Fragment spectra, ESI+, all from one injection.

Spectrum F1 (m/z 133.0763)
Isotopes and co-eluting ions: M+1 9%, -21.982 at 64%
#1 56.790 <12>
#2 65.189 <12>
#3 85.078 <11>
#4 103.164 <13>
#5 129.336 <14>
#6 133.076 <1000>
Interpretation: Ion formula probably C8H9N2+. May be an in-source fragment. It comes off at 1.9 min. Collision energy 30.

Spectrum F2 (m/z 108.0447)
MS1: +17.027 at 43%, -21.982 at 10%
#1 53.039 <342> = C4H5+ (C2HNO lost)
#2 55.018 <70> = C3H3O+ (C3H3N lost)
#3 68.013 <90> = C3H2NO+ (C3H4 lost)
#4 80.049 <281> = C5H6N+ (CO lost)
#5 108.045 <1000> = C6H6NO+ (precursor)
Interpretation: Ion formula probably C6H6NO+. Confidence 0.86. It comes off at 2.0 min. Collision energy 30.
Candidates for C6H7NO2 [M+H-H2O]+, with the chance of each: 3-amino-4-hydroxycyclohexa-2,5-dien-1-one, NC1=CC(=O)C=CC1O 0.17; 6-(hydroxymethyl)pyridin-3-ol, OCc1ccc(O)cn1 0.07; 2-(hydroxymethyl)-3H-pyridin-4-one, O=C1C=CN=C(CO)C1 0.05; other 0.71

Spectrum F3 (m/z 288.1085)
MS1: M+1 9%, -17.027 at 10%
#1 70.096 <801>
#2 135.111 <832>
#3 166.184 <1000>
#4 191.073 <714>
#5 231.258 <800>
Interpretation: Composition C12H18NO7+; not identified further. Another ion of the same compound would help confirm this. Some main peaks are unassigned, so the spectrum may be mixed. It comes off at 2.0 min. Collision energy 30.

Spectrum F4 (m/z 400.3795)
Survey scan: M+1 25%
#1 57.070 <20>
#2 311.295 <1000> = C20H39O2+ (C4H11NO lost)
#3 400.380 <428> = C24H50NO3+ (precursor)
Interpretation: Ion formula probably C24H50NO3+. Confidence 0.89. It comes off at 2.1 min. Collision energy 30.

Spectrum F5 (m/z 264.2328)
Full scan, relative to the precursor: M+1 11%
#1 219.175 <1000> = C15H23O+ (C2H7N lost)
Interpretation: Ion formula probably C17H30NO+. A better scan would help confirm this. Confidence 0.79. It comes off at 2.1 min. Collision energy 30.

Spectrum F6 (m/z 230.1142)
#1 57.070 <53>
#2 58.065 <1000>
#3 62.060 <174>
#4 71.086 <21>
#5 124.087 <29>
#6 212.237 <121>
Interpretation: Small ions: 62.060 C2H8NO+, 58.065 C3H8N+, 57.070 C4H9+. No confident formula. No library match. The spectrum may be mixed. It comes off at 2.1 min. Collision energy 30.

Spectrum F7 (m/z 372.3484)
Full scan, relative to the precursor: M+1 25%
#1 283.264 <1000> = C18H35O2+ (C4H11NO lost)
#2 372.348 <383> = C22H46NO3+ (precursor)
Interpretation: Likely 2-hexadecanoyloxyethyl-(2-hydroxyethyl)-dimethylazanium, CCCCCCCCCCCCCCCC(=O)OCC[N+](C)(C)CCO or a close isomer (C22H46NO3, [M]+). Class: Organonitrogen compounds. Confidence 0.72. It comes off at 2.2 min. Collision energy 30.
Candidates for C22H46NO3 [M]+, with the chance of each: 2-hexadecanoyloxyethyl-(2-hydroxyethyl)-dimethylazanium, CCCCCCCCCCCCCCCC(=O)OCC[N+](C)(C)CCO 0.72; other 0.28

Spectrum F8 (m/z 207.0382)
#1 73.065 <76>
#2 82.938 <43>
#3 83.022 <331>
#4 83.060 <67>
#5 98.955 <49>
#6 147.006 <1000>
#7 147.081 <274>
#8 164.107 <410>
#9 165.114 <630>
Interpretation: Small ions: 83.060 C4H7N2+. No confident formula. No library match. It comes off at 2.2 min. Collision energy 30.

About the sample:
Source: Homo sapiens
MS platform: Thermo Q Exactive Plus Orbitrap
Material: jejunum lumen supernatant
Time: time point 1
Method: HILIC, positive mode
Sample: factor: Time point 1
Project: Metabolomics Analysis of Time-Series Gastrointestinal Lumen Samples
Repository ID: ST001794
